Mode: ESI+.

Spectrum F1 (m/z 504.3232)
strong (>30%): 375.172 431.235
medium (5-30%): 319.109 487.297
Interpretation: Ion formula probably C29H47NO4P+. Retention time: 364 s.
Candidates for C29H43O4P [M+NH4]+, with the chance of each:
- 0.47 CC(C)(C)c1cc2c(c(C(C)(C)C)c1)OP(=O)(O)Oc1c(cc(C(C)(C)C)cc1C(C)(C)C)C2
- 0.53 something else
Peaks:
- 319.109: C17H20O4P+
- 375.172: C21H28O4P+
- 431.235: C25H36O4P+
- 487.297: C29H44O4P+

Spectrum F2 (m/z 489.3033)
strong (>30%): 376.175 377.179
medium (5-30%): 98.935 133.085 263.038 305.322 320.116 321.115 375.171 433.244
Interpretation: Ion formula probably C29H44O4P+. The selected precursor is its M+2 isotope peak. Retention time: 367 s.

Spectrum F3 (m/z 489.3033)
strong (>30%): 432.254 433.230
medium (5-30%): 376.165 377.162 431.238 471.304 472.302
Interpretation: Ion formula probably C29H44O4P+. The selected precursor is its M+2 isotope peak. Retention time: 367 s.

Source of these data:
Source: Homo sapiens
MS platform: LTQ Velos ETD
Sample metadata: method: lipidomics LC-MS/MS positive mode; material: cerebrospinal fluid; clinical group: reference population (no known metabolic disease)
Title: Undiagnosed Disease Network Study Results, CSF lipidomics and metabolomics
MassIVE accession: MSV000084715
